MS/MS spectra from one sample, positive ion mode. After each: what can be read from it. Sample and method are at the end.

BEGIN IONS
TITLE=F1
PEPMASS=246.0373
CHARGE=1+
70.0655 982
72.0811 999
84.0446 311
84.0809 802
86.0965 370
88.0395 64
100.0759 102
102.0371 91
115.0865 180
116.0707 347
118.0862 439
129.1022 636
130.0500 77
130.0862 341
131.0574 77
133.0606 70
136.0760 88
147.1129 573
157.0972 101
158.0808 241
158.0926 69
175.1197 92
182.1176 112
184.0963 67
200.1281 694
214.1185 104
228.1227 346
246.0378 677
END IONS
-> Ranked ion formulas (unconfirmed): C5H13NO8P+, score 0.27; C7H13KNO6+, score 0.08. By mass alone: 88.0395 C3H6NO2+, 84.0446 C4H6NO+. Often a marker: 84.0446 (glutamate or glutamine fragment); isomers are possible. tR 0.5 min.

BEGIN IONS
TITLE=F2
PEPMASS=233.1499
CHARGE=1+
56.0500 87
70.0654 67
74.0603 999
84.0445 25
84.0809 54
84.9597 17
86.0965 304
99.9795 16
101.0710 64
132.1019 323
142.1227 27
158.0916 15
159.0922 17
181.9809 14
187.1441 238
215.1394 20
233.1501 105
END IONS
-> C10H21N2O4+; most likely C10H20N2O4 as [M+H]+. No structure assigned. tR 0.6 min.
Assigned peaks: 56.0500 = C3H6N+ (loss of C7H15NO4); 70.0654 = C4H8N+ (loss of C6H13NO4); 74.0603 = C3H8NO+ (loss of C7H13NO3); 84.0809 = C5H10N+ (loss of C5H11NO4); 86.0965 = C5H12N+ (loss of C5H9NO4); 101.0710 = C4H9N2O+ (loss of C6H12O3); 132.1019 = C6H14NO2+ (loss of C4H7NO2); 187.1441 = C9H19N2O2+ (loss of CH2O2); 233.1501 = C10H21N2O4+ precursor
Possible structures for C10H20N2O4 [M+H]+ (probability): Threonylleucine, CC(C)CC(NC(=O)C(N)C(C)O)C(=O)O 0.30; Thr-Ile, CCC(C)C(NC(=O)C(N)C(C)O)C(=O)O 0.10; none of these 0.60

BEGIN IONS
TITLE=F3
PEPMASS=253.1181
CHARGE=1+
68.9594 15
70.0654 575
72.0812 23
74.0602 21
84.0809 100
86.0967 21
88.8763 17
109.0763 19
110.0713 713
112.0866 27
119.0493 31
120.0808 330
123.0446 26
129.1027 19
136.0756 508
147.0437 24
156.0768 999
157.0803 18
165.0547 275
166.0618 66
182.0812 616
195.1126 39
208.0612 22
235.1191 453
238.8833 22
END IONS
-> Composition C12H17N2O4+; not identified further. tR 0.4 min.
Assigned peaks: 70.0654 = C4H8N+ (loss of C8H9NO4); 84.0809 = C5H10N+ (loss of C7H7NO4); 120.0808 = C8H10N+ (loss of C4H7NO4); 136.0756 = C8H10NO+ (loss of C4H7NO3); 165.0547 = C9H9O3+ (loss of C3H8N2O); 182.0812 = C9H12NO3+ (loss of C3H5NO)

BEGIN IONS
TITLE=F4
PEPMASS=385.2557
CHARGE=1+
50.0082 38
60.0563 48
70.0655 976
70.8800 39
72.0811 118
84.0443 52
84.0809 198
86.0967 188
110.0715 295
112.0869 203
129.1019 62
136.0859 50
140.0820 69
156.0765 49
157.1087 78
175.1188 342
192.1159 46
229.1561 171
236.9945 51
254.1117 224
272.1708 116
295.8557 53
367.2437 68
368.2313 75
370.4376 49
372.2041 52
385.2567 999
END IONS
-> C17H33N6O4+; most likely C17H32N6O4 as [M+H]+. No structure assigned. tR 0.5 min.
Assigned peaks: 70.0655 = C4H8N+; 72.0811 = C4H10N+; 84.0443 = C4H6NO+; 84.0809 = C5H10N+; 86.0967 = C5H12N+; 110.0715 = C5H8N3+; 112.0869 = C5H10N3+; 129.1019 = C6H13N2O+; 140.0820 = C6H10N3O+; 156.0765 = C6H10N3O2+; 157.1087 = C6H13N4O+; 175.1188 = C6H15N4O2+; 254.1117 = C9H14N6O3+•; 272.1708 = C11H22N5O3+ (loss of C6H11NO); 367.2437 = C17H31N6O3+ (loss of H2O); 385.2567 = C17H33N6O4+ precursor
Possible structures for C17H32N6O4 [M+H]+ (probability): Arg-Pro-Ile, CCC(C)C(NC(=O)C1CCCN1C(=O)C(N)CCCN=C(N)N)C(=O)O 0.09; Arg-Pro-Leu, CC(C)CC(NC(=O)C1CCCN1C(=O)C(N)CCCN=C(N)N)C(=O)O 0.05; none of these 0.86

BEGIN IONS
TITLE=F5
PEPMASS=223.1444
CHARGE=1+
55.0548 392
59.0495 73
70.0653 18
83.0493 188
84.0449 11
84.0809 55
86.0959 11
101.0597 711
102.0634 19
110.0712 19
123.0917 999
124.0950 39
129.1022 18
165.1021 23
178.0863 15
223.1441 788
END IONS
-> Best ion formula, uncertain: C12H19N2O2+. tR 0.6 min.
Assigned peaks: 55.0548 = C4H7+ (loss of C8H12N2O2); 59.0495 = C3H7O+ (loss of C9H12N2O); 83.0493 = C5H7O+ (loss of C7H12N2O); 84.0809 = C5H10N+ (loss of C7H9NO2); 101.0597 = C5H9O2+ (loss of C7H10N2); 123.0917 = C7H11N2+ (loss of C5H8O2); 223.1441 = C12H19N2O2+ precursor

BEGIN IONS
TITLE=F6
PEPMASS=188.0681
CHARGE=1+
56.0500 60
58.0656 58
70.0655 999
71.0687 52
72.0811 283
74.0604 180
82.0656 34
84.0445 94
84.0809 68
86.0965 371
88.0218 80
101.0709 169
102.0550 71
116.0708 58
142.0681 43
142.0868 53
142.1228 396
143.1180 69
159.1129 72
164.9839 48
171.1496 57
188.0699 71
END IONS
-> Best ion formula, uncertain: C9H11NNaO2+. Possibly formed in the source. tR 0.5 min.

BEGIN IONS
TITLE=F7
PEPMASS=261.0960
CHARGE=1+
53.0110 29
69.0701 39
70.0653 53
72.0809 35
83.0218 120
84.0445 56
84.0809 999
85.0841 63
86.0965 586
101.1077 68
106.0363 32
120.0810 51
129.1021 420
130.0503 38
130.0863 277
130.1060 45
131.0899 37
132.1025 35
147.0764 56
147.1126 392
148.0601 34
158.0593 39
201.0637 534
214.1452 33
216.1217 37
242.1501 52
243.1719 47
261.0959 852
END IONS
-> Best ion formula, uncertain: C14H14NO4+. What was isolated is the M+1 isotope of that ion. tR 0.5 min.

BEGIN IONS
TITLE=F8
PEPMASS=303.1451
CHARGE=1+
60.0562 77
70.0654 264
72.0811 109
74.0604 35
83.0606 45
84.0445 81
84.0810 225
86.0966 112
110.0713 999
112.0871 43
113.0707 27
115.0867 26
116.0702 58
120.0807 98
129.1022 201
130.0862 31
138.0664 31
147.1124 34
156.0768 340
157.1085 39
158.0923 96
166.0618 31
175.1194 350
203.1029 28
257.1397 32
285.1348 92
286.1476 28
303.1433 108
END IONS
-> C15H19N4O3+; most likely C15H18N4O3 as [M+H]+. No structure assigned. This scan alone may not settle the call. tR 0.4 min.
Assigned peaks: 70.0654 = C4H8N+; 72.0811 = C4H10N+; 83.0606 = C4H7N2+; 84.0445 = C4H6NO+; 84.0810 = C5H10N+; 86.0966 = C5H12N+; 110.0713 = C5H8N3+ (loss of C10H11NO3); 112.0871 = C5H10N3+ (loss of C10H9NO3); 116.0702 = C5H10NO2+ (loss of C10H9N3O); 120.0807 = C8H10N+ (loss of C7H9N3O3); 129.1022 = C6H13N2O+ (loss of C9H6N2O2); 156.0768 = C6H10N3O2+ (loss of C9H9NO); 158.0923 = C6H12N3O2+ (loss of C9H7NO); 285.1348 = C15H17N4O2+ (loss of H2O); 303.1433 = C15H19N4O3+ precursor

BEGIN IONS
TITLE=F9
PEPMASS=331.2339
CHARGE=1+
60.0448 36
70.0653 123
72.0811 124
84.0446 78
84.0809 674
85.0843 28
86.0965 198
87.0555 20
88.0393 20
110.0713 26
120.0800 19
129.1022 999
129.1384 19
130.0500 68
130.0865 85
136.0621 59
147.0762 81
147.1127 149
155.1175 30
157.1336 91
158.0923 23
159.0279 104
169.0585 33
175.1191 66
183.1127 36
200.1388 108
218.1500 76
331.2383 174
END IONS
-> [M+H]+ of C15H30N4O4; a weak lead is Lys-Ala-Leu, CC(C)CC(NC(=O)C(C)NC(=O)C(N)CCCCN)C(=O)O or something close to it. tR 0.4 min.
Assigned peaks: 70.0653 = C4H8N+; 72.0811 = C4H10N+; 84.0446 = C4H6NO+; 84.0809 = C5H10N+; 86.0965 = C5H12N+; 129.1022 = C6H13N2O+; 130.0500 = C5H8NO3+; 130.0865 = C6H12NO2+; 147.0762 = C5H11N2O3+ (loss of C10H20N2O); 147.1127 = C6H15N2O2+ (loss of C9H16N2O2); 157.1336 = C8H17N2O+ (loss of C7H14N2O3); 159.0279 = C4H5N3O4+•; 175.1191 = C6H15N4O2+ (loss of C9H16O2); 200.1388 = C9H18N3O2+ (loss of C6H13NO2); 218.1500 = C9H20N3O3+ (loss of C6H11NO)
Possible structures for C15H30N4O4 [M+H]+ (probability): Lys-Ala-Ile, CCC(C)C(NC(=O)C(C)NC(=O)C(N)CCCCN)C(=O)O 0.30; Lys-Ala-Leu, CC(C)CC(NC(=O)C(C)NC(=O)C(N)CCCCN)C(=O)O 0.12; Lys-Ile-Ala, CCC(C)C(NC(=O)C(N)CCCCN)C(=O)NC(C)C(=O)O 0.05; none of these 0.53

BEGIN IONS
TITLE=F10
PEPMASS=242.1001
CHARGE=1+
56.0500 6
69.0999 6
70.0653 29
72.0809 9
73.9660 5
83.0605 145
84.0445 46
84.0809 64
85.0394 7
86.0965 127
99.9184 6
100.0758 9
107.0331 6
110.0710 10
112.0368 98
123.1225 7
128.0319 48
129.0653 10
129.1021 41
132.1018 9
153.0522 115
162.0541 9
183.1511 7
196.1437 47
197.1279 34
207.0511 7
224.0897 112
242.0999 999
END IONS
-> Likely pantothenic acid, CC(C)(CO)C(O)C(=O)NCCC(=O)O (C9H17NO5, [M+Na]+). tR 0.5 min.
Assigned peaks: 70.0653 = C4H8N+ (loss of C5H9NaO5); 72.0809 = C4H10N+ (loss of C5H7NaO5); 84.0445 = C4H6NO+ (loss of C5H11NaO4); 84.0809 = C5H10N+ (loss of C4H7NaO5); 86.0965 = C5H12N+ (loss of C4H5NaO5); 100.0758 = C5H10NO+ (loss of C4H7NaO4); 107.0331 = C3H7O4+ (loss of C6H10NNaO); 112.0368 = C3H7NNaO2+ (loss of C6H10O3); 128.0319 = C3H7NNaO3+ (loss of C6H10O2); 132.1018 = C6H14NO2+ (loss of C3H3NaO3); 153.0522 = C6H10NaO3+ (loss of C3H7NO2); 224.0897 = C9H15NNaO4+ (loss of H2O); 242.0999 = C9H17NNaO5+ precursor
Possible structures for C9H17NO5 [M+Na]+ (probability): pantothenic acid, CC(C)(CO)C(O)C(=O)NCCC(=O)O 0.86; none of these 0.14

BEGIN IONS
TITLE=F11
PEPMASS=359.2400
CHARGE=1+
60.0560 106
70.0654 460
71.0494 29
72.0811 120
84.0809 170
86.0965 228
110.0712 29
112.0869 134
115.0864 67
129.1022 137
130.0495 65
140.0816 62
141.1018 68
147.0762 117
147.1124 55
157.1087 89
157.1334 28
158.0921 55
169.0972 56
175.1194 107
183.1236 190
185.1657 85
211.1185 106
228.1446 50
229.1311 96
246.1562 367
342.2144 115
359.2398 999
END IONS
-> [M+H]+ of C15H30N6O4; a weak lead is Arg-Ala-Ile, CCC(C)C(NC(=O)C(C)NC(=O)C(N)CCCN=C(N)N)C(=O)O or something close to it. tR 0.5 min.
Assigned peaks: 70.0654 = C4H8N+; 71.0494 = C4H7O+; 72.0811 = C4H10N+; 84.0809 = C5H10N+; 86.0965 = C5H12N+; 110.0712 = C5H8N3+; 112.0869 = C5H10N3+; 115.0864 = C5H11N2O+; 129.1022 = C6H13N2O+; 130.0495 = C5H8NO3+; 140.0816 = C6H10N3O+; 141.1018 = C7H13N2O+; 147.0762 = C5H11N2O3+; 147.1124 = C6H15N2O2+; 157.1087 = C6H13N4O+; 157.1334 = C8H17N2O+; 158.0921 = C6H12N3O2+; 169.0972 = C8H13N2O2+ (loss of C7H18N4O2); 175.1194 = C6H15N4O2+ (loss of C9H16N2O2); 183.1236 = C8H15N4O+ (loss of C7H16N2O3); 185.1657 = C10H21N2O+ (loss of C5H10N4O3); 211.1185 = C9H15N4O2+ (loss of C6H16N2O2); 228.1446 = C9H18N5O2+ (loss of C6H13NO2); 246.1562 = C9H20N5O3+ (loss of C6H11NO); 342.2144 = C15H28N5O4+ (loss of NH3); 359.2398 = C15H31N6O4+ precursor
Possible structures for C15H30N6O4 [M+H]+ (probability): Arg-Ala-Ile, CCC(C)C(NC(=O)C(C)NC(=O)C(N)CCCN=C(N)N)C(=O)O 0.27; Arg-Ala-Leu, CC(C)CC(NC(=O)C(C)NC(=O)C(N)CCCN=C(N)N)C(=O)O 0.04; none of these 0.69

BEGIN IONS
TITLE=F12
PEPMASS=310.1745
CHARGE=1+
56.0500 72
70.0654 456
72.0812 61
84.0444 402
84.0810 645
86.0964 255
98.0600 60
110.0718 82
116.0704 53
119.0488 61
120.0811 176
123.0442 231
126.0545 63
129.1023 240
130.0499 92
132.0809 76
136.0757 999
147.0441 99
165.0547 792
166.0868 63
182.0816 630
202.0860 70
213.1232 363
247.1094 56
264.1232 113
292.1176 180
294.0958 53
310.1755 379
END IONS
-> C13H25N3NaO4+; most likely C13H25N3O4 as [M+Na]+. No structure assigned. tR 0.5 min.
Assigned peaks: 56.0500 = C3H6N+; 70.0654 = C4H8N+; 72.0812 = C4H10N+; 84.0444 = C4H6NO+; 84.0810 = C5H10N+; 86.0964 = C5H12N+; 98.0600 = C5H8NO+; 110.0718 = C5H8N3+; 116.0704 = C5H10NO2+ (loss of C8H15N2NaO2); 119.0488 = C8H7O+ (loss of C5H18N3NaO3); 120.0811 = C8H10N+ (loss of C5H15N2NaO4); 123.0442 = C7H7O2+ (loss of C6H18N3NaO2); 126.0545 = C6H8NO2+ (loss of C7H17N2NaO2); 129.1023 = C6H13N2O+ (loss of C7H12NNaO3); 130.0499 = C5H8NO3+ (loss of C8H17N2NaO); 132.0809 = C9H10N+ (loss of C4H15N2NaO4); 136.0757 = C8H10NO+ (loss of C5H15N2NaO3); 147.0441 = C9H7O2+ (loss of C4H18N3NaO2); 165.0547 = C9H9O3+ (loss of C4H16N3NaO); 166.0868 = C9H12NO2+ (loss of C4H13N2NaO2); 182.0816 = C9H12NO3+ (loss of C4H13N2NaO); 213.1232 = C10H17N2O3+ (loss of C3H8NNaO); 310.1755 = C13H25N3NaO4+ precursor

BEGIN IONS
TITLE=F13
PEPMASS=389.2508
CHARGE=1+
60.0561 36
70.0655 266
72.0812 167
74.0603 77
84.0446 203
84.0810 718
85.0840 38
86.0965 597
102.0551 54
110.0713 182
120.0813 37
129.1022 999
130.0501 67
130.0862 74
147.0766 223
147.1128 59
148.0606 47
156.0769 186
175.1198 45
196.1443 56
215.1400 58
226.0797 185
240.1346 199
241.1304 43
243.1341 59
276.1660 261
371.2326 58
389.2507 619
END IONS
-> C16H33N6O5+; most likely C16H32N6O5 as [M+H]+. No structure assigned. This scan alone may not settle the call. tR 0.5 min.
Assigned peaks: 70.0655 = C4H8N+; 72.0812 = C4H10N+; 74.0603 = C3H8NO+; 84.0446 = C4H6NO+; 84.0810 = C5H10N+; 86.0965 = C5H12N+; 102.0551 = C4H8NO2+; 110.0713 = C5H8N3+; 129.1022 = C6H13N2O+; 130.0501 = C5H8NO3+; 130.0862 = C6H12NO2+; 147.0766 = C5H11N2O3+; 147.1128 = C6H15N2O2+; 148.0606 = C5H10NO4+; 156.0769 = C6H10N3O2+; 175.1198 = C6H15N4O2+; 196.1443 = C10H18N3O+ (loss of C6H15N3O4); 215.1400 = C10H19N2O3+ (loss of C6H14N4O2); 240.1346 = C11H18N3O3+ (loss of C5H15N3O2); 241.1304 = C10H17N4O3+ (loss of C6H16N2O2); 243.1341 = C11H19N2O4+ (loss of C5H14N4O); 276.1660 = C10H22N5O4+ (loss of C6H11NO); 389.2507 = C16H33N6O5+ precursor

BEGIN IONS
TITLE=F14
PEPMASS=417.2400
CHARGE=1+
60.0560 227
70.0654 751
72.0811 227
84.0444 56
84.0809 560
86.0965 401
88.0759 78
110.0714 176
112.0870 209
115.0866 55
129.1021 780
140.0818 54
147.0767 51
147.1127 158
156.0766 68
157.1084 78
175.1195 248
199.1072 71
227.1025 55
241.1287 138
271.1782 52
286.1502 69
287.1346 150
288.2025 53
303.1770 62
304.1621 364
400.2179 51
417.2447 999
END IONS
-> By mass alone: 157.1084 C6H13N4O+, 156.0766 C6H10N3O2+, 147.1127 C6H15N2O2+, 147.0767 C5H11N2O3+, 140.0818 C6H10N3O+, 129.1021 C6H13N2O+, 115.0866 C5H11N2O+, 112.0870 C5H10N3+, 110.0714 C5H8N3+, 88.0759 C4H10NO+, 86.0965 C5H12N+, 84.0809 C5H10N+, 84.0444 C4H6NO+, 72.0811 C4H10N+, 70.0654 C4H8N+. Often a marker: 110.0714 (histidine immonium), 86.0965 (leucine or isoleucine immonium), 84.0809 (lysine or pipecolate immonium); isomers are possible. tR 0.5 min.

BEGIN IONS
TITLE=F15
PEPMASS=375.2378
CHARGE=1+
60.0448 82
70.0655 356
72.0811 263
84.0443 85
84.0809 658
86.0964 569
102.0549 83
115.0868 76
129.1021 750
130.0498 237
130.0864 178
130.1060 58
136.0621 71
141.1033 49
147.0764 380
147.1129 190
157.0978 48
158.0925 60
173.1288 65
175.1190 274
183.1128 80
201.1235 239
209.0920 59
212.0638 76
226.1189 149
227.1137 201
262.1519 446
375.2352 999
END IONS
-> By mass alone: 173.1288 C8H17N2O2+, 158.0925 C6H12N3O2+, 147.1129 C6H15N2O2+, 147.0764 C5H11N2O3+, 136.0621 C5H6N5+, 130.0864 C6H12NO2+, 130.0498 C5H8NO3+, 129.1021 C6H13N2O+, 115.0868 C5H11N2O+, 102.0549 C4H8NO2+, 86.0964 C5H12N+, 84.0809 C5H10N+, 84.0443 C4H6NO+, 72.0811 C4H10N+, 70.0655 C4H8N+, 60.0448 C2H6NO+. Often a marker: 86.0964 (leucine or isoleucine immonium), 84.0809 (lysine or pipecolate immonium), 70.0655 (proline immonium); isomers are possible. tR 0.4 min.

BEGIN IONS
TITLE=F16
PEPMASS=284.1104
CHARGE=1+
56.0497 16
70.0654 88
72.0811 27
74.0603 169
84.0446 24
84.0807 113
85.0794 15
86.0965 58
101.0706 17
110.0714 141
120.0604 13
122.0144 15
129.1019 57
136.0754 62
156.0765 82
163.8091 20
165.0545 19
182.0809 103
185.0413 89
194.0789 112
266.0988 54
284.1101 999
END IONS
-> Best ion formula, uncertain: C11H19NNaO6+. Another ion of the same compound would help confirm this. tR 0.5 min.
Assigned peaks: 56.0497 = C3H6N+; 70.0654 = C4H8N+; 72.0811 = C4H10N+; 74.0603 = C3H8NO+; 84.0446 = C4H6NO+; 84.0807 = C5H10N+; 86.0965 = C5H12N+ (loss of C6H7NaO6); 136.0754 = C8H10NO+ (loss of C3H9NaO5); 165.0545 = C9H9O3+ (loss of C2H10NNaO3); 182.0809 = C9H12NO3+ (loss of C2H7NaO3); 185.0413 = C6H10NaO5+ (loss of C5H9NO); 194.0789 = C8H13NNaO3+ (loss of C3H6O3); 266.0988 = C11H17NNaO5+ (loss of H2O); 284.1101 = C11H19NNaO6+ precursor

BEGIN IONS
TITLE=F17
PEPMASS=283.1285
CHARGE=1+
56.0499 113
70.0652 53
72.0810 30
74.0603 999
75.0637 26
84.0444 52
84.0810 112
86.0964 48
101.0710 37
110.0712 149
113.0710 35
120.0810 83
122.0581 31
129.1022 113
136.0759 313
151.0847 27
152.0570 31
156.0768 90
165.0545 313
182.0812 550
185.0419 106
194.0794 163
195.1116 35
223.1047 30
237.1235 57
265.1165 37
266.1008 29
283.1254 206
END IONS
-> [M+H]+ of C13H18N2O5; probably Thr-Tyr, CC(O)C(N)C(=O)NC(Cc1ccc(O)cc1)C(=O)O or a near isomer. tR 0.5 min.
Assigned peaks: 56.0499 = C3H6N+; 70.0652 = C4H8N+; 74.0603 = C3H8NO+; 84.0444 = C4H6NO+ (loss of C9H13NO4); 84.0810 = C5H10N+ (loss of C8H9NO5); 86.0964 = C5H12N+ (loss of C8H7NO5); 120.0810 = C8H10N+ (loss of C5H9NO5); 129.1022 = C6H13N2O+ (loss of C7H6O4); 136.0759 = C8H10NO+ (loss of C5H9NO4); 165.0545 = C9H9O3+ (loss of C4H10N2O2); 182.0812 = C9H12NO3+ (loss of C4H7NO2); 237.1235 = C12H17N2O3+ (loss of CH2O2)
Possible structures for C13H18N2O5 [M+H]+ (probability): Thr-Tyr, CC(O)C(N)C(=O)NC(Cc1ccc(O)cc1)C(=O)O 0.74; none of these 0.26

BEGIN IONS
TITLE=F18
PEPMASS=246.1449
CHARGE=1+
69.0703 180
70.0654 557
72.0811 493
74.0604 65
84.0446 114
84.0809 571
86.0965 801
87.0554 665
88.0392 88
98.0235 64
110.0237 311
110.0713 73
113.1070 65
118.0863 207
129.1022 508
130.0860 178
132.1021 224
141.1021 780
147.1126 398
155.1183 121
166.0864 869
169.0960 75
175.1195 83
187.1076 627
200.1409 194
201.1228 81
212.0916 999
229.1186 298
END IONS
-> Composition C10H20N3O4+; not identified further. tR 0.6 min.
Assigned peaks: 69.0703 = C5H9+ (loss of C5H11N3O4); 70.0654 = C4H8N+ (loss of C6H12N2O4); 72.0811 = C4H10N+ (loss of C6H10N2O4); 74.0604 = C3H8NO+ (loss of C7H12N2O3); 84.0446 = C4H6NO+ (loss of C6H14N2O3); 84.0809 = C5H10N+ (loss of C5H10N2O4); 86.0965 = C5H12N+ (loss of C5H8N2O4); 87.0554 = C3H7N2O+ (loss of C7H13NO3); 88.0392 = C3H6NO2+ (loss of C7H14N2O2); 98.0235 = C4H4NO2+ (loss of C6H16N2O2); 110.0237 = C5H4NO2+ (loss of C5H16N2O2); 110.0713 = C5H8N3+ (loss of C5H12O4); 113.1070 = C6H13N2+ (loss of C4H7NO4); 118.0863 = C5H12NO2+ (loss of C5H8N2O2); 129.1022 = C6H13N2O+ (loss of C4H7NO3); 130.0860 = C6H12NO2+ (loss of C4H8N2O2); 132.1021 = C6H14NO2+ (loss of C4H6N2O2); 141.1021 = C7H13N2O+ (loss of C3H7NO3); 147.1126 = C6H15N2O2+ (loss of C4H5NO2); 155.1183 = C8H15N2O+ (loss of C2H5NO3); 166.0864 = C9H12NO2+ (loss of CH8N2O2); 187.1076 = C8H15N2O3+ (loss of C2H5NO); 201.1228 = C9H17N2O3+ (loss of CH3NO); 229.1186 = C10H17N2O4+ (loss of NH3)

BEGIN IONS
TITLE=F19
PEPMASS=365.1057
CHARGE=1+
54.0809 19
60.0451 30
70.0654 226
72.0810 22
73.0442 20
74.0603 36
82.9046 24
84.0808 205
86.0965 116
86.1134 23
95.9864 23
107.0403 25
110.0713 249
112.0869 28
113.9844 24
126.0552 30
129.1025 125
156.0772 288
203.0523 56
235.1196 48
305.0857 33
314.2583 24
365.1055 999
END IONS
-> Mass differences fit C2H4O2 to 305.0857, C6H10O5 to 203.0523. By mass alone: 129.1025 C6H13N2O+, 126.0552 C6H8NO2+, 112.0869 C5H10N3+, 110.0713 C5H8N3+, 86.0965 C5H12N+, 84.0808 C5H10N+, 74.0603 C3H8NO+, 72.0810 C4H10N+, 70.0654 C4H8N+. Often a marker: 110.0713 (histidine immonium), 86.0965 (leucine or isoleucine immonium), 84.0808 (lysine or pipecolate immonium); isomers are possible. tR 0.5 min.

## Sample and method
Sample origin: Rattus
Mass spectrometer: Q Exactive
Preparation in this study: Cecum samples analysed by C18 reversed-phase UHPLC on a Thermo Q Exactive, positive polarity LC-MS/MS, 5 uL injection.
Material: cecum
Method: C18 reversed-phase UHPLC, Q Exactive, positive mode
Project: SEED - Rat Cecum
Tags: SEED, CMI, rat, cecum
Accession: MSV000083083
